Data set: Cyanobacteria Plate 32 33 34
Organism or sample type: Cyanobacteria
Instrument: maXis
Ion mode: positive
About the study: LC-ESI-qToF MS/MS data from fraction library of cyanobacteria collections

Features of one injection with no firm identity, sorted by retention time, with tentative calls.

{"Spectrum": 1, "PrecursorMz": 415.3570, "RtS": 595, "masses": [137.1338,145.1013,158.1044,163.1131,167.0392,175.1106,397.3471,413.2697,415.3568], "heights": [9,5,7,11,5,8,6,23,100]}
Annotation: The ion is C28H47O2+. A better scan would help confirm this.

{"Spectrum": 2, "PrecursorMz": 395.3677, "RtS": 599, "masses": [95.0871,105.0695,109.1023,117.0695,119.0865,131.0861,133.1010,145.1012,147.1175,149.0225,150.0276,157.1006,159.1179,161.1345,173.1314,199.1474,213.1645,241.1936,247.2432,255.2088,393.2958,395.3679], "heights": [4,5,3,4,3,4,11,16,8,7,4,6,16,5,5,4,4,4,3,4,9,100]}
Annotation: Best ion formula, uncertain: C29H47+. Likely class: Steroids and steroid derivatives.
Ranked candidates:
  Ikshusterol, CCC(CCC(C)C1CCC2C3C(O)C=C4CC(O)CCC4(C)C3CCC12C)C(C)C as [M+H-2H2O]+, p=0.19
  Stigmast-4-ene-3,6-diol, CCC(CCC(C)C1CCC2C3CC(O)C4=CC(O)CCC4(C)C3CCC12C)C(C)C as [M+H-2H2O]+, p=0.04
  CCC(CCC(C)C1CCC2C3C=CC4=CC=CCC4(C)C3CCC12C)C(C)C as [M+H]+, p=0.04
  something else, p=0.73
Fragment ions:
  395.3679 = precursor
  255.2088 = C19H27+
  247.2432 = C18H31+
  241.1936 = C18H25+
  213.1645 = C16H21+
  199.1474 = C15H19+
  173.1314 = C13H17+
  157.1006 = C12H13+
  147.1175 = C11H15+
  145.1012 = C11H13+
  133.1010 = C10H13+
  131.0861 = C10H11+
  119.0865 = C9H11+
  117.0695 = C9H9+
  105.0695 = C8H9+

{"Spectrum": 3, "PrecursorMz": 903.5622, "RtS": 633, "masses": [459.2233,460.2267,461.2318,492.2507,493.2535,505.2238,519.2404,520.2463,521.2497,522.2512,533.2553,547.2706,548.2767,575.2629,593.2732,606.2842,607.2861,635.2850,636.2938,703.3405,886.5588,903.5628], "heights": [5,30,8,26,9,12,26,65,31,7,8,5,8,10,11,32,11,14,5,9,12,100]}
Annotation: C55H75N4O7+; most likely C55H74N4O7 as [M+H]+. No structure assigned. A better scan would help confirm this.
Fragment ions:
  903.5628 = precursor
  886.5588 = C55H74N4O6+•
  703.3405 = C43H47N2O7+
  636.2938 = C39H42NO7+
  635.2850 = C37H39N4O6+
  606.2842 = C38H40NO6+
  593.2732 = C35H37N4O5+
  575.2629 = C35H35N4O4+
  460.2267 = C32H30NO2+
  459.2233 = C23H31N4O6+

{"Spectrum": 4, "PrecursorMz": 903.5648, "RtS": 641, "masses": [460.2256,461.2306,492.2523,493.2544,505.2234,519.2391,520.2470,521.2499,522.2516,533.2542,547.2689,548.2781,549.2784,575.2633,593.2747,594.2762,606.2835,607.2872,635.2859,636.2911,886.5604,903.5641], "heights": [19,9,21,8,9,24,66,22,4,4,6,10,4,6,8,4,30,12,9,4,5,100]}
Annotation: Best ion formula, uncertain: C55H75N4O7+. A better scan would help confirm this.
Fragment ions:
  903.5641 = precursor
  635.2859 = C37H39N4O6+
  606.2835 = C38H40NO6+
  593.2747 = C35H37N4O5+
  575.2633 = C35H35N4O4+

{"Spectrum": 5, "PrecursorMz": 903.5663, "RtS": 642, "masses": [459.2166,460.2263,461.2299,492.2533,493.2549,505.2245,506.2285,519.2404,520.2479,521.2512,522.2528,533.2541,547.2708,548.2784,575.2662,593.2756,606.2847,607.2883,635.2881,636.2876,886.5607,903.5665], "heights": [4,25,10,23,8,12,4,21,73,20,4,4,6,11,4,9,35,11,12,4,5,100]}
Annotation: Best ion formula, uncertain: C55H75N4O7+. Likely class: Tetrapyrroles and derivatives. A better scan would help confirm this.
Fragment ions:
  903.5665 = precursor
  635.2881 = C37H39N4O6+
  606.2847 = C38H40NO6+
  593.2756 = C35H37N4O5+
  575.2662 = C35H35N4O4+
  520.2479 = C34H34NO4+
  492.2533 = C33H34NO3+
  460.2263 = C32H30NO2+

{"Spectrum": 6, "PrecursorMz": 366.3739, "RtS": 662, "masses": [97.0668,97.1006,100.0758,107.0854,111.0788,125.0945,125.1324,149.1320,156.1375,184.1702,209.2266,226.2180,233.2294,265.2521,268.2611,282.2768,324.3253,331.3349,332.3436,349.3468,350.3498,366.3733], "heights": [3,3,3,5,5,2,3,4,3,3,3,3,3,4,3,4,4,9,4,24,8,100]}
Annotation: Tentatively the lipid FA 24:1 amide (C24H47NO, [M+H]+).
Fragment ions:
  366.3733 = precursor
  349.3468 = C24H45O+ (loss of NH3)
  331.3349 = C24H43+ (loss of H2O + NH3)
  324.3253 = C21H42NO+ (loss of C3H6)
  265.2521 = C18H33O+
  226.2180 = C14H28NO+
  209.2266 = C15H29+
  184.1702 = C11H22NO+
  156.1375 = C9H18NO+
  149.1320 = C11H17+
  125.1324 = C9H17+
  107.0854 = C8H11+
  100.0758 = C5H10NO+
  97.1006 = C7H13+

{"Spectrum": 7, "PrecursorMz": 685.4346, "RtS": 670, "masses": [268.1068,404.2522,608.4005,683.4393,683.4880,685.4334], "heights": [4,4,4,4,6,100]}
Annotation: Best ion formula, uncertain: C42H63NaO4P+. This ion alone may not settle the call.

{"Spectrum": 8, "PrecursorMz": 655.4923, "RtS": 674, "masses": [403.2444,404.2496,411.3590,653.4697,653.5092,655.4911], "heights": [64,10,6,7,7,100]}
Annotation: Best ion formula, uncertain: C39H68NaO6+.
Fragment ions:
  655.4911 = precursor
  411.3590 = C27H48NaO+
  403.2444 = C22H36NaO5+

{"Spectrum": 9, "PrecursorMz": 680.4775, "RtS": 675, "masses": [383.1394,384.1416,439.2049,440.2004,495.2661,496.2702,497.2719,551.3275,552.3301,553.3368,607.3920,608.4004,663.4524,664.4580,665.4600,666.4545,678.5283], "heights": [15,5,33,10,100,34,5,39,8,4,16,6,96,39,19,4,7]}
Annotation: [M+NH4]+ of C42H63O4P, probably Tris(2,4-di-tert-butylphenyl)phosphate, CC(C)(C)c1ccc(OP(=O)(Oc2ccc(C(C)(C)C)cc2C(C)(C)C)Oc2ccc(C(C)(C)C)cc2C(C)(C)C)c(C(C)(C)C)c1.
Ranked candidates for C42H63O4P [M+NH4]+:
  Tris(2,4-di-tert-butylphenyl)phosphate, CC(C)(C)c1ccc(OP(=O)(Oc2ccc(C(C)(C)C)cc2C(C)(C)C)Oc2ccc(C(C)(C)C)cc2C(C)(C)C)c(C(C)(C)C)c1, p=0.83
  something else, p=0.17
Fragment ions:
  665.4600 = C41H64NO4P+•
  663.4524 = C42H64O4P+ (loss of NH3)
  607.3920 = C38H56O4P+ (loss of C4H11N)
  551.3275 = C34H48O4P+
  495.2661 = C30H40O4P+
  440.2004 = C25H31NO4P+
  439.2049 = C26H32O4P+
  383.1394 = C22H24O4P+

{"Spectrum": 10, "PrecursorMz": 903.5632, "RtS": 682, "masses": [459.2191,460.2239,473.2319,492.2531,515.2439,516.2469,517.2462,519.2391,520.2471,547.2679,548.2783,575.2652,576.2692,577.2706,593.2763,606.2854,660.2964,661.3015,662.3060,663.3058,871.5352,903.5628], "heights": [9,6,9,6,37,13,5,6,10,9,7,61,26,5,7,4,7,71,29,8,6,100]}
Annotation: [M+H]+ of C55H74N4O7; a weak lead is C=Cc1c(C)c2cc3nc(c4c5nc(cc6[nH]c(cc1[nH]2)c(C)c6CC)C(C)=C5C(=O)OC4(O)C(=O)OC)C(CCC(=O)OCC=C(C)CCCC(C)CCCC(C)CCCC(C)C)C3C or something close to it. A better scan would help confirm this.
Ranked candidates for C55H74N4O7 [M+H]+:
  C=Cc1c(C)c2cc3nc(c4c5nc(cc6[nH]c(cc1[nH]2)c(C)c6CC)C(C)=C5C(=O)OC4(O)C(=O)OC)C(CCC(=O)OCC=C(C)CCCC(C)CCCC(C)CCCC(C)C)C3C, p=0.56
  something else, p=0.44
Fragment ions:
  903.5628 = precursor
  871.5352 = C54H71N4O6+ (loss of CH4O)
  661.3015 = C39H41N4O6+
  660.2964 = C41H42NO7+
  606.2854 = C38H40NO6+
  593.2763 = C35H37N4O5+
  575.2652 = C35H35N4O4+
  492.2531 = C33H34NO3+

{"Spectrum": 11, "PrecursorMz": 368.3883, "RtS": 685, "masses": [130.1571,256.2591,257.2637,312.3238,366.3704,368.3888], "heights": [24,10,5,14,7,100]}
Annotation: The ion is C24H50NO+. A better scan would help confirm this.

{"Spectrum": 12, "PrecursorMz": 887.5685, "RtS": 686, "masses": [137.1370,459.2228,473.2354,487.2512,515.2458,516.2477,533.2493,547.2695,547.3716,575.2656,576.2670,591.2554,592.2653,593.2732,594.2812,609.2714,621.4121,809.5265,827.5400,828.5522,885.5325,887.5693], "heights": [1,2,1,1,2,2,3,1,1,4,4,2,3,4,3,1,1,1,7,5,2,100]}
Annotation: Best ion formula, uncertain: C55H75N4O6+. Likely class: Tetrapyrroles and derivatives. A better scan would help confirm this.
Ranked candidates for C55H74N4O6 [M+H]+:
  Bacteriochlorophyll B, CC=C1c2cc3[nH]c4c(c3C)C(=O)C(C(=O)OC)c4c3nc(cc4[nH]c(cc(n2)C1C)c(C(C)=O)c4C)C(C)C3CCC(=O)OCC=C(C)CCCC(C)CCCC(C)CCCC(C)C, p=0.13
  C=Cc1c(=CO)c2cc3nc(c4c5nc(cc6[nH]c(cc1[nH]2)c(C)c6CC)=C(C)C5=C(O)C4C(=O)OC)C(CCC(=O)OCC=C(C)CCCC(C)CCCC(C)CCCC(C)C)C3C, p=0.04
  C=Cc1c2[nH]c(c1C)C=C1NC(=C3c4[nH]c(c(C)c4C(=O)C3C(=O)OC)C=c3[nH]c(c(C=O)c3CC)=C2)C(CCC(=O)OCC=C(C)CCCC(C)CCCC(C)CCCC(C)C)C1C, p=0.03
  something else, p=0.80
Fragment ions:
  887.5693 = precursor
  827.5400 = C54H71N2O5+ (loss of CH4N2O)
  809.5265 = C54H69N2O4+ (loss of CH6N2O2)
  609.2714 = C35H37N4O6+
  594.2812 = C37H40NO6+
  593.2732 = C35H37N4O5+
  592.2653 = C37H38NO6+
  575.2656 = C35H35N4O4+
  547.2695 = C34H35N4O3+
  533.2493 = C30H35N3O6+•
  516.2477 = C30H34N3O5+
  487.2512 = C32H31N4O+
  473.2354 = C31H29N4O+
  459.2228 = C23H31N4O6+

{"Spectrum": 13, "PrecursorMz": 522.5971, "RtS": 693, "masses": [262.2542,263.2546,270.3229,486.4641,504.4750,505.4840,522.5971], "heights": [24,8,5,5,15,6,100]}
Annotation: The ion is C36H76N+.

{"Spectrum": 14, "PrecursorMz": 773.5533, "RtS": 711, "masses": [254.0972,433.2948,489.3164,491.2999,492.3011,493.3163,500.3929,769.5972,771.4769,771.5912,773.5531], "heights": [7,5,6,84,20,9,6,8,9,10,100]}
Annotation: Best ion formula, uncertain: C44H78NaO9+.
Fragment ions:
  773.5531 = precursor
  489.3164 = C27H46NaO6+

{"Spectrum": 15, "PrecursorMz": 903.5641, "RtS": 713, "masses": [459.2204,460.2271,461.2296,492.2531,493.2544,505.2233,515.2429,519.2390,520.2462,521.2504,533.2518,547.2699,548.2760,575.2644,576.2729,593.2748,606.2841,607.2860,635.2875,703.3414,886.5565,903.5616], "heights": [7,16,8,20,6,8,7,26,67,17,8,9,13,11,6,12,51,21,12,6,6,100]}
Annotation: C55H75N4O7+; most likely C55H74N4O7 as [M+H]+. No structure assigned. Likely class: Tetrapyrroles and derivatives. A better scan would help confirm this.
Ranked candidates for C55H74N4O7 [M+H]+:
  C=Cc1c(C)c2cc3nc(c4c5nc(cc6[nH]c(cc1[nH]2)c(C)c6CC)C(C)=C5C(=O)OC4(O)C(=O)OC)C(CCC(=O)OCC=C(C)CCCC(C)CCCC(C)CCCC(C)C)C3C, p=0.38
  something else, p=0.62
Fragment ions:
  903.5616 = precursor
  703.3414 = C43H47N2O7+
  635.2875 = C37H39N4O6+
  606.2841 = C38H40NO6+
  593.2748 = C35H37N4O5+
  575.2644 = C35H35N4O4+
  492.2531 = C33H34NO3+
  460.2271 = C32H30NO2+

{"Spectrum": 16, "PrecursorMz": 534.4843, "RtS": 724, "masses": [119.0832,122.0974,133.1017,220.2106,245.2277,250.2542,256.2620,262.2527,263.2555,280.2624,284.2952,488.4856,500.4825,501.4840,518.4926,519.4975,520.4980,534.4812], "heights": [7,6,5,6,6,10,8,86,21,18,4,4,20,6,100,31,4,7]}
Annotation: Low-mass fragments fit 133.1017 C10H13+, 122.0974 C8H12N+. No confident formula. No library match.

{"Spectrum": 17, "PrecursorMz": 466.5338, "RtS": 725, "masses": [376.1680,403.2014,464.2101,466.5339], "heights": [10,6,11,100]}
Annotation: Best ion formula, uncertain: C32H68N+. A better scan would help confirm this.

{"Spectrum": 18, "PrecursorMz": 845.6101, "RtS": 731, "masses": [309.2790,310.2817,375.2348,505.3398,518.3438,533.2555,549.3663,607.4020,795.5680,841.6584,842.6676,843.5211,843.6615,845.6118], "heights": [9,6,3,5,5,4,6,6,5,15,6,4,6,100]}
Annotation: Best ion formula, uncertain: C48H86NaO10+. This ion alone may not settle the call.

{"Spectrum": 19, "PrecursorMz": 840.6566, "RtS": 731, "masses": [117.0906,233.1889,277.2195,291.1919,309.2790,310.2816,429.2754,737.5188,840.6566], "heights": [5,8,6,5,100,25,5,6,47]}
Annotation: C48H90NO10+; most likely C48H86O10 as [M+NH4]+. No structure assigned.
Ranked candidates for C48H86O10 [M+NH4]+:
  CCCCCCCCC=CCCCCCCCC(=O)OCCOCCOCCOCCOCCOCCOCCOCCOc1ccc(CCCCCCCC)cc1 (in silico), p=0.22
  something else, p=0.78
Fragment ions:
  840.6566 = precursor
  309.2790 = C20H37O2+
  233.1889 = C16H25O+
  117.0906 = C6H13O2+

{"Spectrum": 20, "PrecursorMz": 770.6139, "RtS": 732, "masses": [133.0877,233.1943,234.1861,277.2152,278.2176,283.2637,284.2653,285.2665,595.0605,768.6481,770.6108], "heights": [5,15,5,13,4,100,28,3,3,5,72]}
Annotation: [M+NH4]+ of C44H80O9; a weak lead is CCCCCCCCCCCCCCCC(=O)OCCOCCOCCOCCOCCOCCOCCOc1ccc(CCCCCCCC)cc1 or something close to it. Likely class: Benzene and substituted derivatives.
Ranked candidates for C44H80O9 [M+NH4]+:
  CCCCCCCCCCCCCCCC(=O)OCCOCCOCCOCCOCCOCCOCCOc1ccc(CCCCCCCC)cc1, p=0.42
  CCCCCCCCCCCCCCCC(=O)OCCOCCOCCOCCOCCOCCOCCOc1ccc(C(C)(C)CC(C)(C)C)cc1 (in silico), p=0.03
  something else, p=0.55
Fragment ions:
  770.6108 = precursor
  283.2637 = C18H35O2+
  277.2152 = C18H29O2+
  234.1861 = C15H24NO+

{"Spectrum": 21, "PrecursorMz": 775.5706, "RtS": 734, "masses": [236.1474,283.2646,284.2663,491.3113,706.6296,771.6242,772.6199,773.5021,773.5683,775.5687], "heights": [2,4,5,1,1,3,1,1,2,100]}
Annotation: Best ion formula, uncertain: C44H80NaO9+. This ion alone may not settle the call.

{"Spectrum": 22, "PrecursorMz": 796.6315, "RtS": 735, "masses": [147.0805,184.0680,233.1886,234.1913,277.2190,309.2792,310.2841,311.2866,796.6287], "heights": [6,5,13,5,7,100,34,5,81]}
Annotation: C46H86NO9+; most likely C46H82O9 as [M+NH4]+. No structure assigned.
Ranked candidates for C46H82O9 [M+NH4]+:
  CCCCCCCCC=CCCCCCCCC(=O)OCCOCCOCCOCCOCCOCCOCCOc1ccc(CCCCCCCC)cc1 (in silico), p=0.22
  something else, p=0.78
Fragment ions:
  796.6287 = precursor
  309.2792 = C20H37O2+
  233.1886 = C16H25O+
  147.0805 = C10H11O+
